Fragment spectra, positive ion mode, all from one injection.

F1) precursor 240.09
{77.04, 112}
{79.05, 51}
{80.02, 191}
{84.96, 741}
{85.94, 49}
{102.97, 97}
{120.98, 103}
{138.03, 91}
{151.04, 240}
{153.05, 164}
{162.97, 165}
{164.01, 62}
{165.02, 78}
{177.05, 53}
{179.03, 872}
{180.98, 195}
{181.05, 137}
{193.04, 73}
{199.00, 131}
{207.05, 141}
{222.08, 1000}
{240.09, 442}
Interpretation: Tentative composition C11H14NO5+. Confidence 0.59. Observed at 1.9 min.

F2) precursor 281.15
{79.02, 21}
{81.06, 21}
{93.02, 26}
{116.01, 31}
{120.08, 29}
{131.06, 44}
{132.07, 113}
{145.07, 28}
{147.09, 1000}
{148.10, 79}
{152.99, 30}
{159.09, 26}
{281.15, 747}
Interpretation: Tentative composition C14H21N2O4+. Confidence 0.55. Observed at 1.9 min.
Possible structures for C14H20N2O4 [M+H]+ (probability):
Cc1cc2ncn(CC(O)C(O)C(O)CO)c2cc1C (in silico) 0.19
none of these 0.81

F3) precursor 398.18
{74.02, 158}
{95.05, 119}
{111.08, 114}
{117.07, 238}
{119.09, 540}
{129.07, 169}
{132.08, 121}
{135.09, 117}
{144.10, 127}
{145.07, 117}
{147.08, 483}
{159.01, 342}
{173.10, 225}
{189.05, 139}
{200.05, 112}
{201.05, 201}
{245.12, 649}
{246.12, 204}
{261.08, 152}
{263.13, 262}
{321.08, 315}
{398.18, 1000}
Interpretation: [M+H]+ of C19H27NO8, probably C=C(COC(=O)C(O)C(O)CN)C12OC1C1(C)C(=CC2=O)C(O)C(O)CC1C. Confidence 0.82. Observed at 2.0 min.
Possible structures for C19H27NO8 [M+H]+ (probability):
C=C(COC(=O)C(O)C(O)CN)C12OC1C1(C)C(=CC2=O)C(O)C(O)CC1C 0.82
none of these 0.18

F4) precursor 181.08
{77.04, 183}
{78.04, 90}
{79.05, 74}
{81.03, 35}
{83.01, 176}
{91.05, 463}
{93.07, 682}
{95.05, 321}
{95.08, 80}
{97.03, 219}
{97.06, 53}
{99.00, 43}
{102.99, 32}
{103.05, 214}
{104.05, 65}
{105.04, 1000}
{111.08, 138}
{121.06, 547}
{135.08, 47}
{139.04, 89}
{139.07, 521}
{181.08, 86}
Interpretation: C10H13O3+; most likely C10H12O3 as [M+H]+. No structure assigned. Confidence 0.70. Observed at 2.1 min.
Possible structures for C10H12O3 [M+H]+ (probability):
2-phenoxyethyl acetate, CC(=O)OCCOc1ccccc1 0.07
(1,3-dimethyl-6-oxocyclohexa-2,4-dien-1-yl) acetate, CC(=O)OC1(C)C=C(C)C=CC1=O 0.03
none of these 0.90

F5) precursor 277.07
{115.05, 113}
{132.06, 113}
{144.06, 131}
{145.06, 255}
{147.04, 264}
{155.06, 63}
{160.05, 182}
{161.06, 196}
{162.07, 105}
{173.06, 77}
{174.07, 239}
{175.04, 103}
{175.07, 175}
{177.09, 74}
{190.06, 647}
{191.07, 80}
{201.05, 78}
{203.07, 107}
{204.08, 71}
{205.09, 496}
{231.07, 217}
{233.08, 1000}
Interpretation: Tentatively COc1cc(O)c2c(c1)C1(OC2=O)C(=O)C(=O)CC1C or a related isomer (C14H12O6, [M+H]+). Confidence 0.52. Observed at 2.2 min.
Possible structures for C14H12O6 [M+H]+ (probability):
COc1cc(O)c2c(c1)C1(OC2=O)C(=O)C(=O)CC1C 0.40
none of these 0.60

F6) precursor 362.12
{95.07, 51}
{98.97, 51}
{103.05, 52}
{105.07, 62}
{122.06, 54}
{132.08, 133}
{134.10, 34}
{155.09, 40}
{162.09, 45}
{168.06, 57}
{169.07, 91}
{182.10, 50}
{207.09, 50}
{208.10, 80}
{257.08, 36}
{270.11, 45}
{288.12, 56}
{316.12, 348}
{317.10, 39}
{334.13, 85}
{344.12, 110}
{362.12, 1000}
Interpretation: Tentative composition C18H20NO7+. Confidence 0.61. Observed at 2.3 min.

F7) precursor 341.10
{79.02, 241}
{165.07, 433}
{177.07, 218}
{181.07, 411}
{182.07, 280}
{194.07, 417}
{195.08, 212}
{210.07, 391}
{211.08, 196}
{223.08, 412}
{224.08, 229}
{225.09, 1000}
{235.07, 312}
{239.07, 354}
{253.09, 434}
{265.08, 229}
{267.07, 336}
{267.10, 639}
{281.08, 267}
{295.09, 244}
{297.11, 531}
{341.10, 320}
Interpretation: The ion is C19H17O6+. Confidence 0.98. Observed at 2.6 min.
Possible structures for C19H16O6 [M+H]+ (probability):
COc1cc2c(cc1OC)C(=Cc1ccc3c(c1)OCO3)C(=O)OC2 0.06
COc1cc2c(OC)c3c(c(-c4ccoc4)c2cc1OC)C(=O)OC3 0.05
none of these 0.89

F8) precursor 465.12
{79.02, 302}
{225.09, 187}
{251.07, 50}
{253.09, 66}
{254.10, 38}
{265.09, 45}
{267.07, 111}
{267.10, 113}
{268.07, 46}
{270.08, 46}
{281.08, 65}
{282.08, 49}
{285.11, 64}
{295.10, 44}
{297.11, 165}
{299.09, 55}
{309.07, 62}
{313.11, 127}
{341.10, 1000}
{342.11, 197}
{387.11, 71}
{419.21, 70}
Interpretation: Tentative composition C24H18N4NaO5+. Another ion of the same compound would help confirm this. Confidence 0.51. Observed at 2.7 min.

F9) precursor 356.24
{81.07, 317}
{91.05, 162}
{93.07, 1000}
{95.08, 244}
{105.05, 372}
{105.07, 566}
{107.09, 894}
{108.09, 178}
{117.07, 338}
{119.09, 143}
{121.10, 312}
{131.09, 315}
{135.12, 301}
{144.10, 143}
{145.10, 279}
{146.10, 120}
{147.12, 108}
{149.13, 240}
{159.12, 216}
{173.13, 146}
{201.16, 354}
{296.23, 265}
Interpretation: Tentative composition C19H34NO5+. Confidence 0.70. Observed at 2.7 min.

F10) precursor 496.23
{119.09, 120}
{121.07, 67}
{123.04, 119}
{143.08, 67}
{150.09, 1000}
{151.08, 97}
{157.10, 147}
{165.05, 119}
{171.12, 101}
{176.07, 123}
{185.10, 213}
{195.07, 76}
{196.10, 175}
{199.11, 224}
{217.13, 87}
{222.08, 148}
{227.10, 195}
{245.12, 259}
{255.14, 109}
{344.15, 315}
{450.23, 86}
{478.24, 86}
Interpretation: Tentatively Cytochalasine, CC1CC=CC2C3OC3(C)C(C)C3C(Cc4ccccc4)NC(=O)C23OC(=O)OC=CC(C)(O)C1=O or a related isomer (C28H33NO7, [M+H]+). Another ion of the same compound would help confirm this. Confidence 0.64. Observed at 3.1 min.

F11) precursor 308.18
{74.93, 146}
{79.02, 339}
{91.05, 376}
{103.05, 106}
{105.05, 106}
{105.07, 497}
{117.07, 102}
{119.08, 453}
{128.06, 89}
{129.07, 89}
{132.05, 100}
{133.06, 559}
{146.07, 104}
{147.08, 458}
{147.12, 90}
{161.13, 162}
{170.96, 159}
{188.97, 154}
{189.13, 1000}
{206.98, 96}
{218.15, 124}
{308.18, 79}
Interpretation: C17H26NO4+; most likely C17H25NO4 as [M+H]+. No structure assigned. Confidence 0.79. Observed at 3.1 min.

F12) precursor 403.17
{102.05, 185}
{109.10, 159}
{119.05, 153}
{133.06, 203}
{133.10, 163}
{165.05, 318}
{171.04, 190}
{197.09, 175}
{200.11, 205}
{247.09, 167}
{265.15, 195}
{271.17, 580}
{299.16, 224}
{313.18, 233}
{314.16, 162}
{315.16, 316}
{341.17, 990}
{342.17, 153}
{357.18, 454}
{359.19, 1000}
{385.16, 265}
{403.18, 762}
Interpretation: Tentative composition C22H27O7+. A better scan would help confirm this. Confidence 0.67. Observed at 3.6 min.

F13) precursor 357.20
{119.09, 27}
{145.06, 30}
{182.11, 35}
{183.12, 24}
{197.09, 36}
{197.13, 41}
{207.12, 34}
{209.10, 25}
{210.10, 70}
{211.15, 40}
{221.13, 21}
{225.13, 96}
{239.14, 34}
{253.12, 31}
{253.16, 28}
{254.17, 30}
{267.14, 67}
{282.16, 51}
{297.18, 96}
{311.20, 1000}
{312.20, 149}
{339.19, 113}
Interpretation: C22H29O4+; most likely C22H28O4 as [M+H]+. No structure assigned. Confidence 0.74. Observed at 3.9 min.

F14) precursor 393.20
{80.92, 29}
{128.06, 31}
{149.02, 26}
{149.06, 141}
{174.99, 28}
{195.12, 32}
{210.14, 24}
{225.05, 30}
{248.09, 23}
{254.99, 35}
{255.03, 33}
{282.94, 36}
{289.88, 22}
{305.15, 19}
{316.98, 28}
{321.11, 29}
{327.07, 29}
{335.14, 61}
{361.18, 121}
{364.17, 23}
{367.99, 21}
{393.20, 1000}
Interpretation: Tentative composition C23H30NaO4+. Another ion of the same compound would help confirm this. Observed at 4.1 min.

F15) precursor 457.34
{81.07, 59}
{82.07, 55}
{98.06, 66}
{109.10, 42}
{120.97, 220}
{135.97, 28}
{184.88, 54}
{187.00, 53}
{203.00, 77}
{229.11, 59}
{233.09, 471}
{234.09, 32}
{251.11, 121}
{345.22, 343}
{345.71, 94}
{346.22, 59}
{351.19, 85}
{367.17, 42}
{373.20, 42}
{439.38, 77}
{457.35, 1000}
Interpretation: [M+Na]+ of C24H51O4P, probably Tris(2-ethylhexyl)phosphate, CCCCC(CC)COP(=O)(OCC(CC)CCCC)OCC(CC)CCCC. Observed at 5.7 min.

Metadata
Acquired on: Maxis II HD Bruker q-TOF
Preparation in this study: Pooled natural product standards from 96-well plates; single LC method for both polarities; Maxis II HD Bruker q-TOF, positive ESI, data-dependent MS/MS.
Run type: standard
Title: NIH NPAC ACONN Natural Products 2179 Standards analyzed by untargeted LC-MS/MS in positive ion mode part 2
Keywords: Standards, Natural Products, NIH, Spectral libraries, Pure compounds
